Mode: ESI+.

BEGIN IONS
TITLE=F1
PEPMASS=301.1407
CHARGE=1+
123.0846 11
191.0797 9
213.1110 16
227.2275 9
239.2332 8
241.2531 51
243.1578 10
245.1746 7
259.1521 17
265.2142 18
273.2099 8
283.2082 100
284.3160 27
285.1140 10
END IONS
Composition C16H22NaO4+; not identified further. Another ion of the same compound would help confirm this. Some main peaks are unassigned, so the spectrum may be mixed. Retention time: 6.7 min.

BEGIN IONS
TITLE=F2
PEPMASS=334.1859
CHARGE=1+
95.0857 9 C7H11+
97.0645 22 C6H9O+
99.0436 18 C5H7O2+
101.0596 11 C5H9O2+
113.0595 9 C6H9O2+
115.0756 22 C6H11O2+
119.0857 100 C9H11+
120.0890 72
123.0807 17 C8H11O+
131.0712 13 C6H11O3+
212.2380 14
213.2408 29
316.1913 16
316.2285 12
END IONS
Tentative composition C15H28NO7+. This spectrum alone may not be enough to confirm it. Retention time: 6.7 min.

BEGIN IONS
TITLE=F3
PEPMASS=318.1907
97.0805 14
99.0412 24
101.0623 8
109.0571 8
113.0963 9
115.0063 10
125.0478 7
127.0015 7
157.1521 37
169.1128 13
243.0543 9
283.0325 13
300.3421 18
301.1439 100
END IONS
Composition C15H28NO6+; not identified further. A better scan would help confirm this. Some main peaks are unassigned, so the spectrum may be mixed. Retention time: 6.8 min.

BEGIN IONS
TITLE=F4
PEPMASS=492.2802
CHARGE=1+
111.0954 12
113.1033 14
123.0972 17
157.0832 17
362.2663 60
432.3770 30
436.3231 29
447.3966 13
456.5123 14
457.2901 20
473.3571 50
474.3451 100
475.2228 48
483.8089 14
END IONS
Tentative composition C23H42NO10+. A better scan would help confirm this. Some main peaks are unassigned, so the spectrum may be mixed. Retention time: 6.8 min.

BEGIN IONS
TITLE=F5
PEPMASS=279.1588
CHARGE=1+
109.1011 5 C8H13+
111.0803 3
121.1017 4
123.1166 6 C9H15+
137.0965 15 C9H13O+
139.1119 4
149.0234 100 C8H5O3+
151.1116 5 C10H15O+
193.1586 5 C13H21O+ (loss of C3H2O3)
221.1557 3
261.1459 4
261.1817 4
261.2218 9
279.1570 34 precursor
END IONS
Ion C16H23O4+, likely [M+H]+ of C16H22O4; structure open. Likely class: Benzene and substituted derivatives. Retention time: 6.8 min.
Structure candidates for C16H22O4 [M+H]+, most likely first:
  Dibutyl phthalate, CCCCOC(=O)c1ccccc1C(=O)OCCCC (0.30)
  Diisobutyl phthalate, CC(C)COC(=O)c1ccccc1C(=O)OCC(C)C (0.07)
  MEHP, CCCCC(CC)COC(=O)c1ccccc1C(=O)O (0.05)
  not listed (0.58)

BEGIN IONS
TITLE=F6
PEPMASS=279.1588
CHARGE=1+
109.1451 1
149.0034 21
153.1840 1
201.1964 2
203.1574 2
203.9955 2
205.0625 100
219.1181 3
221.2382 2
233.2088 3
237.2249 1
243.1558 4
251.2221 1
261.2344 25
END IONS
Composition C16H23O4+; not identified further. A better scan would help confirm this. Some main peaks are unassigned, so the spectrum may be mixed. Retention time: 6.8 min.

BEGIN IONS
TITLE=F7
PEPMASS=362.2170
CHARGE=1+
95.0855 19 C7H11+
97.0646 75 C6H9O+
99.0440 100 C5H7O2+
101.0595 33 C5H9O2+
109.1012 19 C8H13+
111.0806 19 C7H11O+
113.0597 37 C6H9O2+
115.0754 23 C6H11O2+
123.0808 28 C8H11O+
123.1167 15 C9H15+
131.0703 14 C6H11O3+
137.0953 16 C9H13O+
141.0911 14 C8H13O2+
157.0863 20 C8H13O3+
END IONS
Ion C17H32NO7+, likely [M+NH4]+ of C17H28O7; structure open. Retention time: 6.8 min.

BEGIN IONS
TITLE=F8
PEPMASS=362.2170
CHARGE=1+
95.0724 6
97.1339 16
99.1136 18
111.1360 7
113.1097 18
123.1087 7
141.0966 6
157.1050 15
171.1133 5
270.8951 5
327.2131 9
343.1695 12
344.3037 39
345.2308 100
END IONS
Composition C17H32NO7+; not identified further. A better scan would help confirm this. Some main peaks are unassigned, so the spectrum may be mixed. Retention time: 6.8 min.

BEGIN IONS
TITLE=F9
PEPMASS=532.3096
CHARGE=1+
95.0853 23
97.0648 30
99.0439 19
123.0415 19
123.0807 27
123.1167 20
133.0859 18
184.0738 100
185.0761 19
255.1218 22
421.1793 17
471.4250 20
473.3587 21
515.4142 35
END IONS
By mass alone: 133.0859 C6H13O3+, 123.1167 C9H15+, 123.0807 C8H11O+, 99.0439 C5H7O2+, 97.0648 C6H9O+, 95.0853 C7H11+. Possible markers: 133.0859 (polyethylene glycol unit). No formula scored well. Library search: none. Retention time: 6.8 min.

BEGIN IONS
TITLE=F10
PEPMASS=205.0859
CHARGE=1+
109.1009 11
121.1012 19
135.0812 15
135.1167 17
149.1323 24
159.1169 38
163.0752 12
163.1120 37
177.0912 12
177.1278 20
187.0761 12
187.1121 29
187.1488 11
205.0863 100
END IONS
Tentative composition C12H13O3+. A better scan would help confirm this. Retention time: 6.9 min.

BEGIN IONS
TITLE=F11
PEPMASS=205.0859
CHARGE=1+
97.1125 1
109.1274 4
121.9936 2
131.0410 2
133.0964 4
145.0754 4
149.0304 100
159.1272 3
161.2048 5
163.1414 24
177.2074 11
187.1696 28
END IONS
Tentative composition C12H13O3+. A better scan would help confirm this. Some main peaks are unassigned, so the spectrum may be mixed. Retention time: 6.9 min.

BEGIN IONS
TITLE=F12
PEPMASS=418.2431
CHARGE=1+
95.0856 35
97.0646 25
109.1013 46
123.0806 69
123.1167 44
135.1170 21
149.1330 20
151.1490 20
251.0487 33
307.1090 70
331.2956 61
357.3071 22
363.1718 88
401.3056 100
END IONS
By mass alone: 149.1330 C11H17+, 135.1170 C10H15+, 123.1167 C9H15+, 123.0806 C8H11O+, 109.1013 C8H13+, 97.0646 C6H9O+, 95.0856 C7H11+. No formula scored well. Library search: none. Retention time: 6.9 min.

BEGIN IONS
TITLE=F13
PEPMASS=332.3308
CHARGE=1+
117.0698 1
119.0857 76 C9H11+
212.2377 33 C14H30N+
214.2534 1
332.3318 100 precursor
END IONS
Likely dodecyl-[(4-ethylphenyl)methyl]-dimethylazanium, CCCCCCCCCCCC[N+](C)(C)Cc1ccc(CC)cc1 or a close isomer (C23H42N, [M]+). Likely class: Benzene and substituted derivatives. Retention time: 6.9 min.
Structure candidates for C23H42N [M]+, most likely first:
  dodecyl-[(4-ethylphenyl)methyl]-dimethylazanium, CCCCCCCCCCCC[N+](C)(C)Cc1ccc(CC)cc1 (0.72)
  not listed (0.28)

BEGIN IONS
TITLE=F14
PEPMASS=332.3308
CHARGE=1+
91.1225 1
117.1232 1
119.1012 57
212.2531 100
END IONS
Composition C23H42N+; not identified further. A better scan would help confirm this. Some main peaks are unassigned, so the spectrum may be mixed. Retention time: 6.9 min.

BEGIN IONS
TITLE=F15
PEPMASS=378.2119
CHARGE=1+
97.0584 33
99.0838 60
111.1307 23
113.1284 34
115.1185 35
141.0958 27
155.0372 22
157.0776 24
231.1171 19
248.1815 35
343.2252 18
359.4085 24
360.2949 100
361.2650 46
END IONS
Tentative composition C17H32NO8+. A better scan would help confirm this. Some main peaks are unassigned, so the spectrum may be mixed. Retention time: 6.9 min.

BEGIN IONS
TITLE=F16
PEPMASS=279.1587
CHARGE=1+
95.0851 3
109.1011 7 C8H13+
121.1005 4
123.0801 6 C8H11O+
123.1166 4 C9H15+
137.0959 11 C9H13O+
139.1116 4 C9H15O+
149.0235 100 C8H5O3+
149.1321 5 C11H17+
243.1401 4
243.2130 4
261.1843 5
261.2209 9
279.1579 32 precursor
END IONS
Ion C16H23O4+, likely [M+H]+ of C16H22O4; structure open. Likely class: Benzene and substituted derivatives. Retention time: 7.0 min.
Structure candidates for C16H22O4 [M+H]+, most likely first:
  Dibutyl phthalate, CCCCOC(=O)c1ccccc1C(=O)OCCCC (0.30)
  Diisobutyl phthalate, CC(C)COC(=O)c1ccccc1C(=O)OCC(C)C (0.07)
  MEHP, CCCCC(CC)COC(=O)c1ccccc1C(=O)O (0.05)
  not listed (0.58)

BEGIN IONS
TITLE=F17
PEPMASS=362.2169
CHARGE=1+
95.0856 23 C7H11+
97.0646 80 C6H9O+
99.0440 100 C5H7O2+
101.0597 29 C5H9O2+
109.1003 14 C8H13+
111.0801 20 C7H11O+
113.0598 56 C6H9O2+
115.0755 46 C6H11O2+
121.1015 15 C9H13+
123.0805 30 C8H11O+
131.0696 15 C6H11O3+
132.1385 17
139.0760 15 C8H11O2+
157.0858 24 C8H13O3+
END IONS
Ion C17H32NO7+, likely [M+NH4]+ of C17H28O7; structure open. Retention time: 7.0 min.

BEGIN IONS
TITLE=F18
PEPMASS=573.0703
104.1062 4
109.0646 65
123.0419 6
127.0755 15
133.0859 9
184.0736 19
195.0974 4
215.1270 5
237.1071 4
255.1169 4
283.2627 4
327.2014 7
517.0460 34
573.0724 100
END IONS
By mass alone: 133.0859 C6H13O3+, 127.0755 C7H11O2+, 109.0646 C7H9O+. No formula scored well. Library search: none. Retention time: 7.0 min.

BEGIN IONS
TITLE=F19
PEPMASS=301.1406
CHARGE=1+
240.2327 1
245.0791 1 C12H14NaO4+ (loss of C4H8)
301.1415 100 precursor
END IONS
Ion C16H22NaO4+, likely [M+Na]+ of C16H22O4; structure open. A better scan would help confirm this. Retention time: 7.0 min.
Structure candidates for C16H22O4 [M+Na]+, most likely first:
  Dibutyl phthalate, CCCCOC(=O)c1ccccc1C(=O)OCCCC (0.26)
  not listed (0.74)

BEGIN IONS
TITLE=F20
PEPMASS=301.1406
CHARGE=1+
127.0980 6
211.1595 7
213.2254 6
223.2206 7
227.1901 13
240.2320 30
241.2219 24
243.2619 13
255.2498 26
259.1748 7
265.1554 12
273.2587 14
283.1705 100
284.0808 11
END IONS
Composition C16H22NaO4+; not identified further. Another ion of the same compound would help confirm this. Some main peaks are unassigned, so the spectrum may be mixed. Retention time: 7.1 min.

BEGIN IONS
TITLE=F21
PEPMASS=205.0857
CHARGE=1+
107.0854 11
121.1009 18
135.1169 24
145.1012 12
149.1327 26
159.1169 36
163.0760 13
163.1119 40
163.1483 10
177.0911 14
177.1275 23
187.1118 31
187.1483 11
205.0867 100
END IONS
Tentative composition C12H13O3+. A better scan would help confirm this. Retention time: 7.1 min.

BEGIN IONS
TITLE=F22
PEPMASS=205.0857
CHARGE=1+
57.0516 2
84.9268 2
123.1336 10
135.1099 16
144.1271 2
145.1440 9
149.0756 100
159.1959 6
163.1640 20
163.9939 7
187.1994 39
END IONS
Composition C12H13O3+; not identified further. Possibly formed in the source. Some main peaks are unassigned, so the spectrum may be mixed. Retention time: 7.1 min.

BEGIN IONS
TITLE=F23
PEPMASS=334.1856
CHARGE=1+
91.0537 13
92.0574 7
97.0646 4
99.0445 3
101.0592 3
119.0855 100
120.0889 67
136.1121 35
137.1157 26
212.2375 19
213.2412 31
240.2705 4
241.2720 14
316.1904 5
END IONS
By mass alone: 136.1121 C9H14N+, 119.0855 C9H11+, 91.0537 C7H7+. No formula scored well. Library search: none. Retention time: 7.1 min.

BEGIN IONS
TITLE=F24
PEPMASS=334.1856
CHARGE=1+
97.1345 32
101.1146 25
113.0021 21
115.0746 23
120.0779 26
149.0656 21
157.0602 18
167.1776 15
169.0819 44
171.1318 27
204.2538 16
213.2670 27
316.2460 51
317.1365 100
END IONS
By mass alone: 157.0602 C6H9N2O3+. No formula scored well. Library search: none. Retention time: 7.1 min.

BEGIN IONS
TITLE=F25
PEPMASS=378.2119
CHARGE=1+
95.0852 38 C7H11+
97.0647 69 C6H9O+
99.0441 99 C5H7O2+
101.0600 54 C5H9O2+
115.0758 81 C6H11O2+
123.0806 68 C8H11O+
135.0811 100 C9H11O+
136.0838 59
141.0906 46 C8H13O2+
142.0988 45
262.0486 41
279.0548 40
280.0576 46
359.2596 40
END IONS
Tentative composition C17H32NO8+. This spectrum alone may not be enough to confirm it. Retention time: 7.1 min.

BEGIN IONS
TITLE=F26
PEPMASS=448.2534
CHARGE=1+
95.0857 23 C7H11+
97.0646 100 C6H9O+
99.0439 73 C5H7O2+
101.0597 27 C5H9O2+
109.0648 47 C7H9O+
109.1008 23 C8H13+
113.0596 51 C6H9O2+
115.0753 87 C6H11O2+
123.0805 45 C8H11O+
125.0597 22 C7H9O2+
127.0755 27 C7H11O2+
131.0703 48 C6H11O3+
141.0917 21 C8H13O2+
169.0861 81 C9H13O3+
END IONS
Tentative composition C21H38NO9+. Retention time: 7.1 min.

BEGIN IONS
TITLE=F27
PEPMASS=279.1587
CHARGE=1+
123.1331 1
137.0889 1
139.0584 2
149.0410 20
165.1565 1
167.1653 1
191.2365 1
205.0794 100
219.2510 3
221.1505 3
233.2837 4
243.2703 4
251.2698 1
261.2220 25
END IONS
Composition C16H23O4+; not identified further. A better scan would help confirm this. Some main peaks are unassigned, so the spectrum may be mixed. Retention time: 7.2 min.

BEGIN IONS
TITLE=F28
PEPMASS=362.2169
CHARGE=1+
95.0856 21 C7H11+
97.0646 77 C6H9O+
99.0440 100 C5H7O2+
101.0598 32 C5H9O2+
109.1013 17 C8H13+
111.0801 21 C7H11O+
113.0597 49 C6H9O2+
115.0757 31 C6H11O2+
121.1019 16 C9H13+
123.0810 26 C8H11O+
123.1172 20 C9H15+
131.0700 21 C6H11O3+
141.0912 18 C8H13O2+
157.0865 20 C8H13O3+
END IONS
Ion C17H32NO7+, likely [M+NH4]+ of C17H28O7; structure open. Retention time: 7.2 min.

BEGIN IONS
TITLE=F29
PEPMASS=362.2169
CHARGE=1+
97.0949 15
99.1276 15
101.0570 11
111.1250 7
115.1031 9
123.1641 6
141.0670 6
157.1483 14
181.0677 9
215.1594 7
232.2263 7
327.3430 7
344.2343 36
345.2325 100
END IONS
Composition C17H32NO7+; not identified further. A better scan would help confirm this. Some main peaks are unassigned, so the spectrum may be mixed. Retention time: 7.2 min.

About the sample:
Organism: Homo sapiens
Mass spectrometer: LTQ Orbitrap Velos
Extract: chloroform/methanol lipid phase (MPLEx)
Time: 8 h
Treatment: Ebola virus infection
Material: hepatocarcinoma cell line cells
Method: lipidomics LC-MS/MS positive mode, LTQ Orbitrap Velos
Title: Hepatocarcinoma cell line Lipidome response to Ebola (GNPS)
Tags: omics, lipidomics, Ebola
